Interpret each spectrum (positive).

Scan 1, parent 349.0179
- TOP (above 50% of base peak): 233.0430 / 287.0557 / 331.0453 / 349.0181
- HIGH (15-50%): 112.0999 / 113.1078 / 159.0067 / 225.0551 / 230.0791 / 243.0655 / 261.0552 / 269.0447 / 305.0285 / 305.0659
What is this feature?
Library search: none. Formula: undetermined. Mass differences fit CO2 to 305.0285. Small ions: 113.1078 C6H13N2+. Retention 52 s.

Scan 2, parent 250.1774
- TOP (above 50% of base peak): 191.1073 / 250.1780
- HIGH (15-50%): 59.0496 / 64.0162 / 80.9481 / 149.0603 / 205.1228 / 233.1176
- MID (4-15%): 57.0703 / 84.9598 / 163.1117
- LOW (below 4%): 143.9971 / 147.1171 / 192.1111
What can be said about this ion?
Tentative composition C13H25NNaO2+. This ion alone may not settle the call. Retention 235 s.

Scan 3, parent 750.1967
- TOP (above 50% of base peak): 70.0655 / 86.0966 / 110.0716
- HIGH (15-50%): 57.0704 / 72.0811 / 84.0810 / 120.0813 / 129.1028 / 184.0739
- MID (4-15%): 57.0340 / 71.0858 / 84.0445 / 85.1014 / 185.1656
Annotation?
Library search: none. Formula: undetermined. Small ions: 129.1028 C6H13N2O+, 120.0813 C8H10N+, 86.0966 C5H12N+, 85.1014 C6H13+, 84.0810 C5H10N+, 84.0445 C4H6NO+, 72.0811 C4H10N+, 71.0858 C5H11+, 70.0655 C4H8N+, 57.0704 C4H9+, 57.0340 C3H5O+. Possible markers: 120.0813 (phenylalanine immonium), 84.0810 (lysine or pipecolate immonium), 70.0655 (proline immonium). Retention 235 s.

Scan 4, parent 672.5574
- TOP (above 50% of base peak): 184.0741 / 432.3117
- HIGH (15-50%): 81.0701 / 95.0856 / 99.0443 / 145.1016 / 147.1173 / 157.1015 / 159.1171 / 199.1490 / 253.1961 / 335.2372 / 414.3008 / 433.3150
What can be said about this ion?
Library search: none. Candidate ion formulas, none certain: C42H74NO5+ (92% of fragment height). If C42H74NO5+: assigned ions: 432.3117 C26H42NO4+, 414.3008 C26H40NO3+, 335.2372 C24H31O+, 253.1961 C19H25+, 199.1490 C15H19+, 159.1171 C12H15+, 157.1015 C12H13+, 147.1173 C11H15+, 145.1016 C11H13+, 99.0443 C5H7O2+, 95.0856 C7H11+, 81.0701 C6H9+. Retention 404 s.

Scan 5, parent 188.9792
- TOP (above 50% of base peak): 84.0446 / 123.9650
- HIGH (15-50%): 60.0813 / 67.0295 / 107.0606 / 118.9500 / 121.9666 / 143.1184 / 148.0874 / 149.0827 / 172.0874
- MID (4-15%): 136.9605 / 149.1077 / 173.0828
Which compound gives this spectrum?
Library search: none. Formula: undetermined. Retention 405 s.

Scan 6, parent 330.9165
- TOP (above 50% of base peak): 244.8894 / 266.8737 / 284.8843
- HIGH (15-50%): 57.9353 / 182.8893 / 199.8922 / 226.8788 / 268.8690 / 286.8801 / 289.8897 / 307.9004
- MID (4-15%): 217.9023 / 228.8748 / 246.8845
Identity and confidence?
Likely inorganic or metal-containing ion. Confidence 0.80. Retention 465 s.

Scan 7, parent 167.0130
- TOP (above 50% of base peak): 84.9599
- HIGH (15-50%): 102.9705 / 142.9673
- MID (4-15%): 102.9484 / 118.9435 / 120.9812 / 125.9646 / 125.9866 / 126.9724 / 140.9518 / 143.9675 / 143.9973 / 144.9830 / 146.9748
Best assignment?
Likely inorganic or metal-containing ion. Confidence 0.80. Retention 477 s.

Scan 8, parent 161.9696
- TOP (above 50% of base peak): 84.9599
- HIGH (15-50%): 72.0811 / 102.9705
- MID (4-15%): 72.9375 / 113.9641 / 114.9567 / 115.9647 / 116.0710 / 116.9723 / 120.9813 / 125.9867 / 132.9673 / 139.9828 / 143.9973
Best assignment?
Likely inorganic or metal-containing ion. Confidence 0.80. Retention 496 s.

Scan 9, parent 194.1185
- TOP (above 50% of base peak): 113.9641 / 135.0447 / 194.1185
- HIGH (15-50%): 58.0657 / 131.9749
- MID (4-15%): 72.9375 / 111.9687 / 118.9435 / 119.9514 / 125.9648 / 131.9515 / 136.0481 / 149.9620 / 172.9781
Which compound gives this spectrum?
Likely formula C11H15NO2 ([M+H]+, ion C11H16NO2+). Retention 540 s.

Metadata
Organism or sample type: Mus musculus
MS platform: Q Exactive
Preparation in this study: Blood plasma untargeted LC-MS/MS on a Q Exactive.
Material: blood plasma
Time: 10 weeks
Project: 2017 Mouse intermittent hypoxia (IH) - Blood plasma
